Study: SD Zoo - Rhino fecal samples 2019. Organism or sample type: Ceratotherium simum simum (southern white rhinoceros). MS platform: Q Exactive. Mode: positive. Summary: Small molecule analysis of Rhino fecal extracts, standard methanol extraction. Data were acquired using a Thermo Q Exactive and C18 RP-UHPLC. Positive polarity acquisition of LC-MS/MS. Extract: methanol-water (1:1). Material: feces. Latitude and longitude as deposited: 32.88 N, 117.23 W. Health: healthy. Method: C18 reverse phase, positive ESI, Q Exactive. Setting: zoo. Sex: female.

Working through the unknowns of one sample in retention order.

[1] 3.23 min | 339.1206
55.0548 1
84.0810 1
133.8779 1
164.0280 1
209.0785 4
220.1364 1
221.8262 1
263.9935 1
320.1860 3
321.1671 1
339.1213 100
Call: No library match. Formula: undetermined. Fragments with one fitting formula: 84.0810 C5H10N+, 55.0548 C4H7+. Often a marker: 84.0810 (lysine or pipecolate immonium); isomers are possible.

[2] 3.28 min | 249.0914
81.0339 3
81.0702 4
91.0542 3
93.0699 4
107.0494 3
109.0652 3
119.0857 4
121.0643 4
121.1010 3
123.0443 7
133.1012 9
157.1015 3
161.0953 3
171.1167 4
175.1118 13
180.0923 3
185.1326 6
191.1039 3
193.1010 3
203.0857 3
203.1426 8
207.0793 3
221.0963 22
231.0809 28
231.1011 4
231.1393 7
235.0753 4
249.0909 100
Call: Ion formula C17H13O2+; adduct and structure open.

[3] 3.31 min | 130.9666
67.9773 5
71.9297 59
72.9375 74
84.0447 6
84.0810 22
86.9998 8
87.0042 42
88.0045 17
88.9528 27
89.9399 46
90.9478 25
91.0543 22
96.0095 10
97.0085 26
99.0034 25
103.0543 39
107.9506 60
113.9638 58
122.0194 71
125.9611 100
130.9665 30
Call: Probably not a sample metabolite as such: iron adduct ion, FeC2H5NO2+.

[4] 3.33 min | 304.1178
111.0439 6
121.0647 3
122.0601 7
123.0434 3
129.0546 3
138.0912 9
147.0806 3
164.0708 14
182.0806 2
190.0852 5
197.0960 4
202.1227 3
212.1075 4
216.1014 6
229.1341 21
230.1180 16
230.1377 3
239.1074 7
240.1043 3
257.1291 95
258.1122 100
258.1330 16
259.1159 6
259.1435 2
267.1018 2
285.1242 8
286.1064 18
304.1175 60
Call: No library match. Formula: undetermined. Mass differences fit H2O to 286.1064, CH2O2 to 258.1122, C2H2O3 to 230.1180. Fragments with one fitting formula: 138.0912 C8H12NO+, 122.0601 C7H8NO+, 111.0439 C6H7O2+.

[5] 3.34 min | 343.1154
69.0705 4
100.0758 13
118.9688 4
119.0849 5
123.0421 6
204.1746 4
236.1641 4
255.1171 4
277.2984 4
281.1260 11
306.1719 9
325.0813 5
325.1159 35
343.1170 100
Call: Best ion formula, uncertain: C17H20NaO6+. Another ion of the same compound would help confirm this.

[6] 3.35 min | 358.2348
86.0603 2 C4H8NO+
87.0444 6 C4H7O2+
94.1198 2
94.1257 2
104.0704 3 C4H10NO2+
146.0928 4 C5H12N3O2+
150.9936 2
168.1388 5 C10H18NO+
186.1491 18 C10H20NO2+
195.0210 2
251.2927 2
299.0938 3
326.2080 6 C16H28N3O4+
327.2087 3
340.0638 4
340.2231 14 C17H30N3O4+
358.2342 100 C17H32N3O5+ precursor
Call: Best ion formula, uncertain: C17H32N3O5+. A better scan would help confirm this.

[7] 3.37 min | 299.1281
67.0548 4 C5H7+
107.0491 23 C7H7O+
119.0494 23 C8H7O+
121.0650 6 C8H9O+
133.0649 26 C9H9O+
147.0442 90 C9H7O2+
147.0808 4 C10H11O+
159.0804 9 C11H11O+
161.0598 6 C10H9O2+
197.0954 6 C14H13O+
202.0779 4
207.0808 9 C15H11O+
225.0914 37 C15H13O2+
235.1112 9 C17H15O+
237.0915 7 C16H13O2+
239.1078 6 C16H15O2+
245.0970 11 C18H13O+
248.0844 18 C17H12O2+•
250.0937 5
252.1017 5
253.0863 33 C16H13O3+
253.1229 13 C17H17O2+
263.1075 47 C18H15O2+
270.1109 12
271.0966 16 C16H15O4+
281.1175 100 C18H17O3+
282.1205 10
299.1288 31 C18H19O4+ precursor
Call: [M+H]+ of C18H18O4, probably Enterolactone, O=C1OCC(Cc2cccc(O)c2)C1Cc1cccc(O)c1.
Chance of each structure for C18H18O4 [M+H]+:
0.73 Enterolactone, O=C1OCC(Cc2cccc(O)c2)C1Cc1cccc(O)c1
0.27 not listed

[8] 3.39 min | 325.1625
57.0339 2 C3H5O+
67.0547 3 C5H7+
81.0699 3 C6H9+
83.0495 2 C5H7O+
91.0543 2 C7H7+
93.0701 3 C7H9+
95.0856 3 C7H11+
105.0704 2 C8H9+
107.0494 4 C7H7O+
107.0853 2 C8H11+
109.0650 3 C7H9O+
119.0859 3 C9H11+
121.0652 3 C8H9O+
121.1012 3 C9H13+
123.0808 3 C8H11O+
125.0212 3 C4H6NaO3+
132.0811 2
133.1012 2 C10H13+
159.0923 3
160.0758 4
177.1023 4
249.0450 5
271.1723 3
289.1803 4
306.2077 4
307.1901 2
317.1066 3
325.1628 100 C15H26NaO6+ precursor
Call: Best ion formula, uncertain: C15H26NaO6+. A better scan would help confirm this.
